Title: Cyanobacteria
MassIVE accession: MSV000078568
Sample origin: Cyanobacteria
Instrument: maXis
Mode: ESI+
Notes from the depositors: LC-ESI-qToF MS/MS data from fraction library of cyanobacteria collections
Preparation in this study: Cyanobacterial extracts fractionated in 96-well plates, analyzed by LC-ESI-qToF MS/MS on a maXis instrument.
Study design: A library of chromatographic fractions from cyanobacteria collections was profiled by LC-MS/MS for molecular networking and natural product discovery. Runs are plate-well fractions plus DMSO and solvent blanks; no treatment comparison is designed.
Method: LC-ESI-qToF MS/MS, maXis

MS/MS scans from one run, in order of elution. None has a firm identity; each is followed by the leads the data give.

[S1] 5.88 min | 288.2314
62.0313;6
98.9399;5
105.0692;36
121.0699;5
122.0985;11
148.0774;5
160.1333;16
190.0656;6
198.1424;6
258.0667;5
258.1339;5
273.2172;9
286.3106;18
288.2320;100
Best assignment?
Ion formula probably C19H30NO+.

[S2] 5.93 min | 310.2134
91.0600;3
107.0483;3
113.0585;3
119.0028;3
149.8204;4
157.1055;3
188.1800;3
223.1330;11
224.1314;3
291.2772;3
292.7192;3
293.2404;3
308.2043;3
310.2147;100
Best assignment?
Ion formula probably C19H29NNaO+. This ion alone may not settle the call.

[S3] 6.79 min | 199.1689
76.9272;7
110.1068;6
111.1169;100 <C8H15+ (C4H8O2 lost)>
112.1197;18
115.9771;7
138.9765;9
165.8426;6
177.0335;7
177.0838;6
181.9798;6
184.0042;5
184.1068;7
193.1236;7
199.1714;25 <C12H23O2+ (precursor)>
Identity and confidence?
Ion formula probably C12H23O2+.

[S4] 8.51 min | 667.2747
252.1195;10 <C8H18N3O6+>
372.2113;12
517.2196;19
561.2448;19
563.2600;16
580.2706;14
589.2531;24 <C33H37N2O8+ (C4H2N2 lost)>
621.2673;11 <C36H37N4O6+ (CH2O2 lost)>
649.2634;49 <C37H37N4O7+ (H2O lost)>
650.2718;27
651.2609;13
664.4584;13
665.4244;12
667.2772;100 <C37H39N4O8+ (precursor)>
Which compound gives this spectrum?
Ion formula probably C37H39N4O8+. A better scan would help confirm this.

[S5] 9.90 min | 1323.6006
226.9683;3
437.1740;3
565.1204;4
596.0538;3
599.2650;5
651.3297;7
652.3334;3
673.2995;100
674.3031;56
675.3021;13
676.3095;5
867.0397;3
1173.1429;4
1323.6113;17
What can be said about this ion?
Ion formula probably C76H84N8NaO12+. This ion alone may not settle the call. Much of the strong signal is not assigned to this ion.

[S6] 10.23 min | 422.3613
95.0860;13 <C7H11+>
109.0993;6 <C8H13+>
123.1167;6 <C9H15+>
139.0999;36
140.1053;11
209.1876;9 <C14H25O+>
250.9834;6
305.2829;100 <C21H37O+ (C5H11NO2 lost)>
306.2849;12
362.3420;85 <C24H44NO+ (C2H4O2 lost)>
363.3422;14
364.3441;10
380.3499;13 <C24H46NO2+ (C2H2O lost)>
422.3638;75 <C26H48NO3+ (precursor)>
Identity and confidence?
Ion formula probably C26H48NO3+.
